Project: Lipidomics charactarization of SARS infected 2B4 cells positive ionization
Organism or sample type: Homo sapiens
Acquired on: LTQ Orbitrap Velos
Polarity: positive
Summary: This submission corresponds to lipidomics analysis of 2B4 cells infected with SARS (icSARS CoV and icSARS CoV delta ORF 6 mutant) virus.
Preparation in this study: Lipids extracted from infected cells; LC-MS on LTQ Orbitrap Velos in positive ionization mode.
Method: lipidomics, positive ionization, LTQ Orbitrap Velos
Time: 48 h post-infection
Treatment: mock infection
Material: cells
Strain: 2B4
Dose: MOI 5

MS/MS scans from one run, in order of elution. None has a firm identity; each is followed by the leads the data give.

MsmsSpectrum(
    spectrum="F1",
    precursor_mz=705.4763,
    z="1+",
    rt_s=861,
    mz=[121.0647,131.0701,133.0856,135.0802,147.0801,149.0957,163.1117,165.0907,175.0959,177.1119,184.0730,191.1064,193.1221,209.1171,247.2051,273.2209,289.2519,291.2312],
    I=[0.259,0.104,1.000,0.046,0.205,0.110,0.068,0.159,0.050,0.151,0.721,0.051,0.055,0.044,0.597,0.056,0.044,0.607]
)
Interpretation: Small ions: 163.1117 C11H15O+, 149.0957 C10H13O+, 133.0856 C6H13O3+, 131.0701 C6H11O3+, 121.0647 C8H9O+. Possible markers: 133.0856 (polyethylene glycol unit). Formula: undetermined. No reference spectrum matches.

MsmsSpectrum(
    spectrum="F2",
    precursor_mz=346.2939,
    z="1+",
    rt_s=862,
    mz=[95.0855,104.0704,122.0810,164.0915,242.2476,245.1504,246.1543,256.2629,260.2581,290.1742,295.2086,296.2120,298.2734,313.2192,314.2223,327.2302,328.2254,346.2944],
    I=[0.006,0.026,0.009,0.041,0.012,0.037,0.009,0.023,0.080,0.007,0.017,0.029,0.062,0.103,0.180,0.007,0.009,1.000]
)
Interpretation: Ion formula probably C19H40NO4+. This scan alone may not settle the call.

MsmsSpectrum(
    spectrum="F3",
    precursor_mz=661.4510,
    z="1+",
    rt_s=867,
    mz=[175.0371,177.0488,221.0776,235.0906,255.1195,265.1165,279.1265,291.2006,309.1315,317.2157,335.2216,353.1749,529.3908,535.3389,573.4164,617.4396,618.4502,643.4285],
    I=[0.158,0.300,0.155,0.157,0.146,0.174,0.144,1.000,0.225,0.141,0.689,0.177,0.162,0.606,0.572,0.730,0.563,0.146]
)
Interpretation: Ion formula probably C35H65O11+. This scan alone may not settle the call. Much of the strong signal is not assigned to this ion.

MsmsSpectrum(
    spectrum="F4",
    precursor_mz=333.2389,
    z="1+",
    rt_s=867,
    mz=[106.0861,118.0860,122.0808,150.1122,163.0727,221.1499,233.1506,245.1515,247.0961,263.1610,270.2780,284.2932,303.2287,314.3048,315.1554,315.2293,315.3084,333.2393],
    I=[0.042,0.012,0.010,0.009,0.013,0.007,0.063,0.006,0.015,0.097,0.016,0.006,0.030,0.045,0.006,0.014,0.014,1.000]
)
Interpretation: Precursor loses H2O to 315.2293, CH2O to 303.2287. Small ions: 150.1122 C6H16NO3+, 122.0808 C4H12NO3+, 118.0860 C5H12NO2+, 106.0861 C4H12NO2+. Formula: undetermined. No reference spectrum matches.

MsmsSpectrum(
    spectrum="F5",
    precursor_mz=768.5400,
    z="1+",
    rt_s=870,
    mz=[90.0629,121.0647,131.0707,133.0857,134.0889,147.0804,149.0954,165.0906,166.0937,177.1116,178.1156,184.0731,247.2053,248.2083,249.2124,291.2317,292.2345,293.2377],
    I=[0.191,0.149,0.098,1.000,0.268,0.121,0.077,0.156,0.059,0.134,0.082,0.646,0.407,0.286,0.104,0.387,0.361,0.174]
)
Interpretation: Small ions: 133.0857 C6H13O3+, 131.0707 C6H11O3+, 121.0647 C8H9O+. Possible markers: 133.0857 (polyethylene glycol unit). Formula: undetermined. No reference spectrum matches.

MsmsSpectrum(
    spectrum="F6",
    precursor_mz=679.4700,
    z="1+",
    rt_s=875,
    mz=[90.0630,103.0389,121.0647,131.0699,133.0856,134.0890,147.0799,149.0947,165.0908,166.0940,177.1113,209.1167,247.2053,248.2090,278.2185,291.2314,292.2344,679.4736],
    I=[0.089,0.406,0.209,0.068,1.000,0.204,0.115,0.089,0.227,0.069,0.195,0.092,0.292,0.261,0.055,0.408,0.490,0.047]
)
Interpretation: Small ions: 133.0856 C6H13O3+, 131.0699 C6H11O3+, 121.0647 C8H9O+, 103.0389 C4H7O3+. Possible markers: 133.0856 (polyethylene glycol unit). Formula: undetermined. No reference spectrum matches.

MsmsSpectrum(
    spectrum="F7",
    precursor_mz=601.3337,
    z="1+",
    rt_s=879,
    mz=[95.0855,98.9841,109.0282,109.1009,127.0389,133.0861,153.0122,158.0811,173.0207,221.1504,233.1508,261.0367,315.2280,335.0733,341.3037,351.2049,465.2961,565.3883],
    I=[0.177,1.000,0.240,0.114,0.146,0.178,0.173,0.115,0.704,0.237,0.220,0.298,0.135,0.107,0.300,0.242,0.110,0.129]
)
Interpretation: Likely the lipid LPI 18:0 (C27H53O12P, [M+H]+). Estimated probability 0.77.
Peak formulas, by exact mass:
  465.2961 C23H46O7P+ (loss of C4H8O5)
  341.3037 C21H41O3+
  335.0733 C9H20O11P+
  261.0367 C6H14O9P+
  173.0207 C3H10O6P+
  133.0861 C6H13O3+
  127.0389 C6H7O3+
  109.1009 C8H13+
  109.0282 C6H5O2+
  98.9841 H4O4P+
  95.0855 C7H11+

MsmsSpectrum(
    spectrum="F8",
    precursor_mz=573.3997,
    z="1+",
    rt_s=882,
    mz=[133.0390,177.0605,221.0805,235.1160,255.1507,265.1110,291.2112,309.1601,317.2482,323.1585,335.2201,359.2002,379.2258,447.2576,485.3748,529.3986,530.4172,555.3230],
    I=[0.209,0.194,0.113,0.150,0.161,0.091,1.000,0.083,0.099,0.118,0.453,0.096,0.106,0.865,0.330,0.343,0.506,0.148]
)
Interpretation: Ion formula probably C31H57O9+. This scan alone may not settle the call. Much of the strong signal is not assigned to this ion.

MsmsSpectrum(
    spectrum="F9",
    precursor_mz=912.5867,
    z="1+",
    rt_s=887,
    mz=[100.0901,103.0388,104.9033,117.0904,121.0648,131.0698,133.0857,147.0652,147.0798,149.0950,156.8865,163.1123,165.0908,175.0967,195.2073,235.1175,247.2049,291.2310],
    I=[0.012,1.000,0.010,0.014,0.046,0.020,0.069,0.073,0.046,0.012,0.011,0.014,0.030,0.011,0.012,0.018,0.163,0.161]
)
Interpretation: Ion C45H86NO17+, likely [M+NH4]+ of C45H82O17; structure open. Estimated probability 0.82.
Peak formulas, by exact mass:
  291.2310 C19H31O2+
  247.2049 C17H27O+
  147.0798 C10H11O+
  147.0652 C6H11O4+
  133.0857 C6H13O3+
  121.0648 C8H9O+
  103.0388 C4H7O3+
Chance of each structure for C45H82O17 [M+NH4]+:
  0.19 CCCCCCCCCc1ccc(OCCOCCOCCOCCOCCOCCOCCOCCOCCOCCOCCOCCOCCOCCOCC(=O)O)cc1 (in silico)
  0.05 CCC(C)CCC(CC)c1ccc(OCCOCCOCCOCCOCCOCCOCCOCCOCCOCCOCCOCCOCCOCCOCC(=O)O)cc1
  0.76 something else

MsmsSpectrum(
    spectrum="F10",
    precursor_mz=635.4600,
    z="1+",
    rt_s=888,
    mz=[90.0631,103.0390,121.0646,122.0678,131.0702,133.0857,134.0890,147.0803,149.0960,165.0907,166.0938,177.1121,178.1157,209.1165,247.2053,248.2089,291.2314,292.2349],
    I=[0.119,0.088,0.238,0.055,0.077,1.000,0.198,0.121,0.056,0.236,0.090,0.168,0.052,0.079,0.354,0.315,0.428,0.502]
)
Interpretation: Small ions: 149.0960 C10H13O+, 133.0857 C6H13O3+, 131.0702 C6H11O3+, 121.0646 C8H9O+, 103.0390 C4H7O3+. Possible markers: 133.0857 (polyethylene glycol unit). Tentative formulas, best first: C36H63N2O7+, score 0.13. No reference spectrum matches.

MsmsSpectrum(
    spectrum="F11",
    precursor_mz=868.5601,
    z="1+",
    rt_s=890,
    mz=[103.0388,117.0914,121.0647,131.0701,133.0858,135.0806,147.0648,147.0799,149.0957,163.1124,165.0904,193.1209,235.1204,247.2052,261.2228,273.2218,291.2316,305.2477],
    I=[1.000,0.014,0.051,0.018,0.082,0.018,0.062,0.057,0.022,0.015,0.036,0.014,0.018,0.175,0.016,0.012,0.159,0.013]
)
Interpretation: Likely CCCCCCCCCc1ccc(OCCOCCOCCOCCOCCOCCOCCOCCOCCOCCOCCOCCOCCOCC(=O)O)cc1 (C43H78O16, [M+NH4]+). Estimated probability 0.75.
Peak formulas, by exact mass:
  291.2316 C19H31O2+ (*CCOCCOc1ccc(CCCCCCCCC)cc1)
  247.2052 C17H27O+ (*CCOc1ccc(CCCCCCCCC)cc1)
  147.0799 C10H11O+
  147.0648 C6H11O4+ (*CCOCCOCC(=O)O)
  133.0858 C6H13O3+
  121.0647 C8H9O+
  103.0388 C4H7O3+ (*CCOCC(=O)O)
Chance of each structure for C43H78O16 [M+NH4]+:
  0.75 CCCCCCCCCc1ccc(OCCOCCOCCOCCOCCOCCOCCOCCOCCOCCOCCOCCOCCOCC(=O)O)cc1
  0.05 CCC(C)CCC(CC)c1ccc(OCCOCCOCCOCCOCCOCCOCCOCCOCCOCCOCCOCCOCCOCC(=O)O)cc1
  0.20 something else

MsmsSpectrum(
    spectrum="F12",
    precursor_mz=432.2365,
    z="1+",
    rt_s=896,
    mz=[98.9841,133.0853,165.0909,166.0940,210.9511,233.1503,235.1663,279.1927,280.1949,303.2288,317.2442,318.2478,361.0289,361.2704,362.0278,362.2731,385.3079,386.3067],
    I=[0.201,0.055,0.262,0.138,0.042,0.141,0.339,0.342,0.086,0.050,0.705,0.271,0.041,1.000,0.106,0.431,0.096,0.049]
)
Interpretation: Ion formula probably C24H34NO6+. This scan alone may not settle the call. Much of the strong signal is not assigned to this ion.

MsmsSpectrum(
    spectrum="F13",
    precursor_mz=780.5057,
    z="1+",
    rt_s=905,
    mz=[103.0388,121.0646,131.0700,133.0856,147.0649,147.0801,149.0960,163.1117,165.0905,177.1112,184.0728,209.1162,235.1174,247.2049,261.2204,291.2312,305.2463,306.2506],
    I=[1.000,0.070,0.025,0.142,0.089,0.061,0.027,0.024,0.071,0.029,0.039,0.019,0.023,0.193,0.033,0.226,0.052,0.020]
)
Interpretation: Small ions: 133.0856 C6H13O3+, 121.0646 C8H9O+, 103.0388 C4H7O3+. Formula: undetermined. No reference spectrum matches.

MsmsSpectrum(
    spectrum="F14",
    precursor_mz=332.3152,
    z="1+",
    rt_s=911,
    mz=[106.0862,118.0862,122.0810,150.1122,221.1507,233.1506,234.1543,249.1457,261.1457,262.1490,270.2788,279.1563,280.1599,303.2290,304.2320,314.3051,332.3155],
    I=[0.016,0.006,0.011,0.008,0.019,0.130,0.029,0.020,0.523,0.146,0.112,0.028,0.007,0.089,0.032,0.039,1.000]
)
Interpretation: Composition C19H42NO3+; not identified further. This scan alone may not settle the call.

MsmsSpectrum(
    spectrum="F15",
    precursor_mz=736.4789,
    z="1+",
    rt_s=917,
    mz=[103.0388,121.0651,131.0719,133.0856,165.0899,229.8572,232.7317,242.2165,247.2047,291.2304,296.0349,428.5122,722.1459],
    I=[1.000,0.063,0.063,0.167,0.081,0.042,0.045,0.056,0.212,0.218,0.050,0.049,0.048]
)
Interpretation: Ion C37H70NO13+, likely [M+NH4]+ of C37H66O13; structure open. This scan alone may not settle the call. Estimated probability 0.75.
Peak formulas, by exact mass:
  291.2304 C19H31O2+
  247.2047 C17H27O+
  165.0899 C10H13O2+
  133.0856 C6H13O3+
  121.0651 C8H9O+
  103.0388 C4H7O3+
Chance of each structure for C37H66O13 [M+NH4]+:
  0.32 CCCCCCCCCc1ccc(OCCOCCOCCOCCOCCOCCOCCOCCOCCOCCOCC(=O)O)cc1
  0.05 CCC(C)CCC(CC)c1ccc(OCCOCCOCCOCCOCCOCCOCCOCCOCCOCCOCC(=O)O)cc1
  0.63 something else

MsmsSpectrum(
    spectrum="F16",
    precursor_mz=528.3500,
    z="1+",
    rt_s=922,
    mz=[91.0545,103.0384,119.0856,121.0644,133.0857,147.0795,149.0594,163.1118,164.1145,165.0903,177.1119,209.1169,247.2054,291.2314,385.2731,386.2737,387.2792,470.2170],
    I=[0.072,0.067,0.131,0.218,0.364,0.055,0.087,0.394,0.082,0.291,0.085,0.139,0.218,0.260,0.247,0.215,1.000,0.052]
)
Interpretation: Small ions: 163.1118 C11H15O+, 133.0857 C6H13O3+, 121.0644 C8H9O+, 119.0856 C9H11+, 103.0384 C4H7O3+, 91.0545 C7H7+. Possible markers: 133.0857 (polyethylene glycol unit). Tentative formulas, best first: C32H50NO3S+, score 0.10. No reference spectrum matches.

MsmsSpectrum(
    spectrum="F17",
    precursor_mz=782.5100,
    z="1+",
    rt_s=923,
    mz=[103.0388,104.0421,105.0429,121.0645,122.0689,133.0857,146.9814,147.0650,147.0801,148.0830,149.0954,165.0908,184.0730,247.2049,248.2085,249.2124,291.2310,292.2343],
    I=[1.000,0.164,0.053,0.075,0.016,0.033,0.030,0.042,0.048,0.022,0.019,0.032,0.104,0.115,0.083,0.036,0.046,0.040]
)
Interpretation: Small ions: 121.0645 C8H9O+, 103.0388 C4H7O3+. Formula: undetermined. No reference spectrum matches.

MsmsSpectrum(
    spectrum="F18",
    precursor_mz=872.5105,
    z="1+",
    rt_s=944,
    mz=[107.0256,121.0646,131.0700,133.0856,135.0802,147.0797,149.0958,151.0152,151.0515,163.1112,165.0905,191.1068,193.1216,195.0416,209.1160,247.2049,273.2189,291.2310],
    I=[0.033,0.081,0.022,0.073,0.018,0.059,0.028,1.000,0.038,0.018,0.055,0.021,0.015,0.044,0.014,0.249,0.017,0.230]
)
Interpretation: Ion formula probably C48H74NO13+. This scan alone may not settle the call. Much of the strong signal is not assigned to this ion.

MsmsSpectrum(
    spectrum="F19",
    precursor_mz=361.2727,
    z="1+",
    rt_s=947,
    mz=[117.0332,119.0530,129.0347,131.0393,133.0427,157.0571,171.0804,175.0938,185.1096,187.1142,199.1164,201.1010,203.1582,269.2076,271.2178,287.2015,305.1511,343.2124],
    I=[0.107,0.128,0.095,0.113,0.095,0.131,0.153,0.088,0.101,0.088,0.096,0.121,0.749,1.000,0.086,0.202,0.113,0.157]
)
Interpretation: Ion formula probably C23H37O3+. Much of the strong signal is not assigned to this ion.

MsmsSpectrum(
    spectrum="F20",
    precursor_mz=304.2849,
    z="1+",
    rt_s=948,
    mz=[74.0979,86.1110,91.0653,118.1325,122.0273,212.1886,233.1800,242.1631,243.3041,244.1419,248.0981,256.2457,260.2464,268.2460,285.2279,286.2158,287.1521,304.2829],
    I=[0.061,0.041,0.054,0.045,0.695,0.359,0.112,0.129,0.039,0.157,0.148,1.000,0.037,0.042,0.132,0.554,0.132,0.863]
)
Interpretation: Ion formula probably C17H38NO3+. This scan alone may not settle the call. Much of the strong signal is not assigned to this ion.

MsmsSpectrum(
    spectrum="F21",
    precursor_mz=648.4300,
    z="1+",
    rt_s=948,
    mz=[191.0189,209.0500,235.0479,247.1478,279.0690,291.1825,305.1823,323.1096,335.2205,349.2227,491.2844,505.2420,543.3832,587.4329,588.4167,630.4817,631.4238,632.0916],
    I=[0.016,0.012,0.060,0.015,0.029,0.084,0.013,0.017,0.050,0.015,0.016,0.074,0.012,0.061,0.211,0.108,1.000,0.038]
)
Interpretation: Composition C33H62NO11+; not identified further. This scan alone may not settle the call.

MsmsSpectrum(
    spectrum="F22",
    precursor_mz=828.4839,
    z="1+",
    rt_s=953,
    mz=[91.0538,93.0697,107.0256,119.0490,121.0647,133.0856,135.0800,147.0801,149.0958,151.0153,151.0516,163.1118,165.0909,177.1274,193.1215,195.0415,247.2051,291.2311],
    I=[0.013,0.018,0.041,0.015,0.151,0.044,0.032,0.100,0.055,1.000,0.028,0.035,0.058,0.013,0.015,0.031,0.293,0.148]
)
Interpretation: Small ions: 149.0958 C10H13O+, 121.0647 C8H9O+. Formula: undetermined. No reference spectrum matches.

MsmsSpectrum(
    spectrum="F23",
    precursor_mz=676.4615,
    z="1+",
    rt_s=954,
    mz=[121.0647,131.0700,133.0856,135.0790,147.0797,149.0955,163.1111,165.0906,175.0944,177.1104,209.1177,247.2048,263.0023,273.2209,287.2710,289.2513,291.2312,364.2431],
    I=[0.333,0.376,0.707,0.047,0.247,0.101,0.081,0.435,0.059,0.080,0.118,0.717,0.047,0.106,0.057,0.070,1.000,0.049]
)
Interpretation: [M+NH4]+ of C35H62O11; a weak lead is CCCCCCCCCc1ccc(OCCOCCOCCOCCOCCOCCOCCOCCOCCOCC=O)cc1 or something close to it. Likely class: Phenol ethers. Estimated probability 0.52.
Peak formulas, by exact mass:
  291.2312 C19H31O2+
  289.2513 C20H33O+
  273.2209 C19H29O+
  263.0023 C8H7O10+
  247.2048 C17H27O+
  209.1177 C12H17O3+
  165.0906 C10H13O2+
  163.1111 C11H15O+
  149.0955 C10H13O+
  147.0797 C10H11O+
  133.0856 C6H13O3+
  131.0700 C6H11O3+
  121.0647 C8H9O+
Chance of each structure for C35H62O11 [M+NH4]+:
  0.30 CCCCCCCCCc1ccc(OCCOCCOCCOCCOCCOCCOCCOCCOCCC(=O)OC)cc1
  0.16 CCCCCCCCCc1ccc(OCCOCCOCCOCCOCCOCCOCCOCCOCCOC(C)=O)cc1
  0.05 CCCCCCCCCc1ccc(OCCOCCOCCOCCOCCOCCOCCOCCOCCOCC=O)cc1
  0.49 something else

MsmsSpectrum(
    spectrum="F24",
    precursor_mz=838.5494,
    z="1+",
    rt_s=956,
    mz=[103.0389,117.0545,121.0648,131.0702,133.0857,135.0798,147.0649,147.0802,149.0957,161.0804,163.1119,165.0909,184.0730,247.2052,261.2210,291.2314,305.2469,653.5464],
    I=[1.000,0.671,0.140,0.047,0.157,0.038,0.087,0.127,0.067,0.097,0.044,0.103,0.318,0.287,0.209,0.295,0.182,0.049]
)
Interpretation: Small ions: 149.0957 C10H13O+, 133.0857 C6H13O3+, 121.0648 C8H9O+, 117.0545 C5H9O3+, 103.0389 C4H7O3+. Possible markers: 133.0857 (polyethylene glycol unit). Formula: undetermined. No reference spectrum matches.

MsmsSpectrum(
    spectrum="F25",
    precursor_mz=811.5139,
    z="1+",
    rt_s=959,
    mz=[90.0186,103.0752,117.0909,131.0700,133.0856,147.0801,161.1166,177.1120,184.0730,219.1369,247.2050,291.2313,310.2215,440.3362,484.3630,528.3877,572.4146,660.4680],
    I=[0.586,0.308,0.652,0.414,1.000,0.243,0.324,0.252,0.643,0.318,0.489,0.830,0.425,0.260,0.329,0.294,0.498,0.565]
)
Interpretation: Small ions: 133.0856 C6H13O3+, 131.0700 C6H11O3+, 117.0909 C6H13O2+, 103.0752 C5H11O2+. Possible markers: 133.0856 (polyethylene glycol unit). Formula: undetermined. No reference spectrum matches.
